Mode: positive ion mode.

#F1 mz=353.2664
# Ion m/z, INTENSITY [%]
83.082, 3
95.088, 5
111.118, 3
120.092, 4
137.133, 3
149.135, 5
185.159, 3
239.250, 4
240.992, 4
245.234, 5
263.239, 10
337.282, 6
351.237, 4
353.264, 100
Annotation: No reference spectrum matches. No formula scored well. Low-mass fragments fit 137.133 C10H17+, 111.118 C8H15+. Observed at 570 s.

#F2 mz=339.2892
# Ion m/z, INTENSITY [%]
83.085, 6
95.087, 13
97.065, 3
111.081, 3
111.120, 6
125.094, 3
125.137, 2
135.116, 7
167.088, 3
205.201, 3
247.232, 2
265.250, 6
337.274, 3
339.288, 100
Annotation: Composition C21H39O3+; not identified further. Observed at 573 s.

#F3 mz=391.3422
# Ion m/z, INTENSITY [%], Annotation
75.044, 63, C3H7O2+
93.054, 24, C3H9O3+
113.133, 21, C8H17+
119.072, 41, 
131.069, 60, C6H11O3+
133.089, 22, 
149.080, 100, C6H13O4+
150.087, 23, 
167.091, 60, C6H15O5+
281.284, 26, C19H37O+
299.300, 25, 
327.162, 18, 
389.265, 16, 
391.343, 85, C22H47O5+ precursor
Annotation: Ion formula probably C22H47O5+. Observed at 567 s.
Candidates for C22H46O5 [M+H]+, with the chance of each: 3-(3-hexadecoxy-2-hydroxypropoxy)propane-1,2-diol, CCCCCCCCCCCCCCCCOCC(O)COCC(O)CO 0.19; CC(C)CCCC(C)CCCC(C)CCCOCC(O)COCC(O)CO 0.05; 3-(3-hexadecoxy-3-hydroxypropoxy)propane-1,1-diol, CCCCCCCCCCCCCCCCOC(O)CCOCCC(O)O 0.04; 3-(2-hexadecoxy-3-hydroxypropoxy)propane-1,2-diol, CCCCCCCCCCCCCCCCOC(CO)COCC(O)CO 0.03; 3-(1-butoxy-3-dodecoxypropan-2-yl)oxypropane-1,2-diol, CCCCCCCCCCCCOCC(COCCCC)OCC(O)CO 0.03; something else 0.66

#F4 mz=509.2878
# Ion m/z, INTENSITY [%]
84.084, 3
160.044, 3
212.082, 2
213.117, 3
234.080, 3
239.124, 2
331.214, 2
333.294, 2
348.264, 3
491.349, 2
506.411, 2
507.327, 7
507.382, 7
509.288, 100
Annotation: Ion formula probably C29H42NaO6+. A better scan would help confirm this. Observed at 574 s.

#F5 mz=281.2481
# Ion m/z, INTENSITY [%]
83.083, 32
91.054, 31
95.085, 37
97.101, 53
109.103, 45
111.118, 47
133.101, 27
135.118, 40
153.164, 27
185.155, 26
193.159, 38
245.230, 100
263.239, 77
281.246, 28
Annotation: Composition C18H33O2+; not identified further. Observed at 584 s.

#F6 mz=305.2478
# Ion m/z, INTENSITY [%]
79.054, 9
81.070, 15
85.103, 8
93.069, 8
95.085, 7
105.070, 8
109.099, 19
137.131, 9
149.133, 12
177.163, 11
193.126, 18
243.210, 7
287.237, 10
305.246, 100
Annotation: Composition C20H33O2+; not identified further. Observed at 578 s.

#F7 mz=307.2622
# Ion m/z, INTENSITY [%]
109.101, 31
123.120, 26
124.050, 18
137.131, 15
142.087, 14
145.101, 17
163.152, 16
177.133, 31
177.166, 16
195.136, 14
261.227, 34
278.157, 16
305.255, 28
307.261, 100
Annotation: Composition C20H35O2+; not identified further. Observed at 568 s.

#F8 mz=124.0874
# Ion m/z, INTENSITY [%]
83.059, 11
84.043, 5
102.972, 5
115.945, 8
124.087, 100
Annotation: Ion formula probably C6H10N3+. A better scan would help confirm this. Observed at 569 s.

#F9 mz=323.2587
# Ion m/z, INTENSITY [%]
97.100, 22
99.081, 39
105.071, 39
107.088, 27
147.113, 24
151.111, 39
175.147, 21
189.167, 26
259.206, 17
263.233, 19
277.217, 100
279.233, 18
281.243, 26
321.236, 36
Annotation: Composition C20H35O3+; not identified further. Observed at 582 s.

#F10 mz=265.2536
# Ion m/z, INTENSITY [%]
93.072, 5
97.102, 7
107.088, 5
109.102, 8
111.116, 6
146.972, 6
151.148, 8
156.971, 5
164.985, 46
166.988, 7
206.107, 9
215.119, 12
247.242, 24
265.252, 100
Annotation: Ion formula probably C18H33O+. Observed at 576 s.

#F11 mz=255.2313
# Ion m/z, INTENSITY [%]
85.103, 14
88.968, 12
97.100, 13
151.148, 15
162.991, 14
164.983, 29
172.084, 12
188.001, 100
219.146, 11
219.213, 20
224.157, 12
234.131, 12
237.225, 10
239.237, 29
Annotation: Ion formula probably C16H31O2+. Much of the strong signal is not assigned to this ion. Observed at 565 s.

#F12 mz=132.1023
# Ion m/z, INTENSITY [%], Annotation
86.097, 78, C5H12N+
87.102, 4, 
90.946, 3, 
113.966, 3, 
115.962, 5, 
121.967, 5, 
122.019, 4, 
132.103, 100, C6H14NO2+ precursor
Annotation: Tentatively Leucine, CC(C)CC(N)C(=O)O or a related isomer (C6H13NO2, [M+H]+). Likely class: Carboxylic acids and derivatives. Observed at 586 s.
Candidates for C6H13NO2 [M+H]+, with the chance of each: Leucine, CC(C)CC(N)C(=O)O 0.61; Isoleucine, CCC(C)C(N)C(=O)O 0.07; something else 0.32

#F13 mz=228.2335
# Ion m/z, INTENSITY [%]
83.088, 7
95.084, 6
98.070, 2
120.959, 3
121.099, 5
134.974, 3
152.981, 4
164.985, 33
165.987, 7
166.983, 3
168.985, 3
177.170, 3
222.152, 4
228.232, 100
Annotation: Ion formula probably C14H30NO+. A better scan would help confirm this. Observed at 578 s.

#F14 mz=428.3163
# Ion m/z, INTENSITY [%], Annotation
79.033, 5, 
79.051, 5, 
85.029, 7, C4H5O2+
120.082, 95, C8H10N+
121.084, 6, 
137.131, 6, 
165.088, 8, 
166.087, 100, C9H12NO2+
167.089, 11, 
249.147, 5, 
263.184, 5, 
265.256, 5, 
382.319, 5, 
428.317, 37, C27H42NO3+ precursor
Annotation: Tentatively the lipid FA 18:2 amide of phenylalanine (C27H41NO3, [M+H]+). A better scan would help confirm this. Observed at 585 s.

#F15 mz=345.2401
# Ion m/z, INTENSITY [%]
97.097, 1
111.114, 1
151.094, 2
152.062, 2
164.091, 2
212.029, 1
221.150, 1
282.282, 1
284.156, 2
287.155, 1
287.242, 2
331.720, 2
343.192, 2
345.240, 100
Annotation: Composition C20H34NaO3+; not identified further. This ion alone may not settle the call. Observed at 582 s.

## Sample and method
Organism or sample type: Mus musculus
Instrument: maXis
Preparation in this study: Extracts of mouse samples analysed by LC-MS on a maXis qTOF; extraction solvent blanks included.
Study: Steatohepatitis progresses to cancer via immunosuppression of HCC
